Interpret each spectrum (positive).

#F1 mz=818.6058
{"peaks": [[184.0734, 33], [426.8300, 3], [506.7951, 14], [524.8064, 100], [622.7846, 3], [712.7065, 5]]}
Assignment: Ion formula probably C48H85NO7P+. This scan alone may not settle the call. Some main peaks are unassigned, so the spectrum may be mixed. Eluted at 627 s.

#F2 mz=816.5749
{"peaks": [[103.1006, 3], [184.0734, 100, "C5H15NO4P+"], [194.1477, 3], [696.5013, 3], [712.7735, 14], [718.4872, 15], [748.0212, 3], [756.5505, 12]]}
Assignment: Tentatively the lipid PC 36:3;O2 (C44H82NO10P, [M+H]+). This scan alone may not settle the call. (p = 0.69). Eluted at 624 s.

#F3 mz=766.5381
{"peaks": [[71.0735, 11], [72.0813, 27, "C4H10N+"], [102.0552, 12, "C4H8NO2+"], [170.0576, 89, "C4H13NO4P+"], [171.9754, 5], [174.9519, 5], [181.8781, 6], [189.0954, 5], [264.0188, 5], [306.3267, 5], [438.3727, 13, "C30H48NO+"], [439.3408, 7], [467.3730, 85, "C28H51O5+"], [483.3665, 12], [547.4711, 7, "C35H63O4+"], [548.4737, 50], [549.4793, 49], [550.4809, 100], [597.4731, 6], [712.6884, 20]]}
Assignment: The ion is C43H77NO8P+. Likely class: Glycerophospholipids. (p = 0.99). Eluted at 626 s.

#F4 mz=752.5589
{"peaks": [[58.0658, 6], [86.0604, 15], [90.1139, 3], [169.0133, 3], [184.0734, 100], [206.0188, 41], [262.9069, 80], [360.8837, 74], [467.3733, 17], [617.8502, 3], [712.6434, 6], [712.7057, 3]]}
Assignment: Ion formula probably C43H79NO7P+. Some main peaks are unassigned, so the spectrum may be mixed. Eluted at 626 s.

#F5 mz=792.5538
{"peaks": [[72.0812, 13, "C4H10N+"], [102.0552, 12, "C4H8NO2+"], [125.0963, 3], [170.0576, 57, "C4H13NO4P+"], [184.0733, 44, "C5H15NO4P+"], [211.9025, 17], [211.9223, 15], [211.9397, 44], [211.9513, 29], [311.2212, 4, "C18H31O4+"], [380.2900, 4], [393.3007, 3], [493.3885, 78, "C30H53O5+"], [509.3825, 14], [547.4734, 19, "C35H63O4+"], [548.4756, 100], [623.4864, 5], [662.4355, 5], [672.5115, 4]]}
Assignment: Ion formula probably C45H79NO8P+. (p = 0.84). Eluted at 626 s.

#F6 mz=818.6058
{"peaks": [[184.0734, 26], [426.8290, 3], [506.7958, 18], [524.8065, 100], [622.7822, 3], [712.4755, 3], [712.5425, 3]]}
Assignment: Ion formula probably C48H85NO7P+. This scan alone may not settle the call. Some main peaks are unassigned, so the spectrum may be mixed. Eluted at 624 s.

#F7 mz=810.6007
{"peaks": [[66.0816, 5], [91.0547, 5, "C7H7+"], [98.9845, 5, "H4O4P+"], [121.1014, 6, "C9H13+"], [131.0855, 7, "C10H11+"], [145.1016, 5, "C11H13+"], [147.1168, 4, "C11H15+"], [161.1323, 6, "C12H17+"], [168.8235, 4], [184.0734, 24, "C5H15NO4P+"], [212.1648, 10, "C12H22NO2+"], [263.2416, 5], [269.2270, 5, "C20H29+"], [293.2260, 6, "C22H29+"], [311.2369, 15, "C22H31O+"], [385.2742, 7, "C25H37O3+"], [467.3727, 100, "C28H51O5+"], [523.5308, 5], [536.3948, 10], [603.3728, 5], [634.3710, 16], [654.9500, 4], [695.5028, 69, "C40H72O7P+"], [712.5178, 9]]}
Assignment: Likely the lipid PC 38:4 (C46H84NO8P, [M+H]+). (p = 0.78). Eluted at 624 s.

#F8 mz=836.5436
{"peaks": [[70.8973, 4], [72.8870, 3], [94.0522, 4], [97.0772, 3], [109.9289, 4], [119.8452, 4], [140.1254, 4], [176.1996, 4], [184.0733, 100, "C5H15NO4P+"], [287.2122, 4], [460.4461, 4], [712.8694, 12], [779.0318, 4], [836.5386, 15, "C46H79NO10P+ precursor"]]}
Assignment: Likely the lipid PC 38:7;O2 (C46H78NO10P, [M+H]+). (p = 0.75). Eluted at 625 s.

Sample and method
Organism: Saccharomyces cerevisiae
Instrument: Q Exactive
Material: yeast lipid extract spiked with target lipid standards
Method: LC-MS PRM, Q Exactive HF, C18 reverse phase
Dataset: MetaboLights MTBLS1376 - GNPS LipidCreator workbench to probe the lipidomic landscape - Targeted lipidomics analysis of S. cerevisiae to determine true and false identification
Tags: GNPS Metabolomics MetaboLights
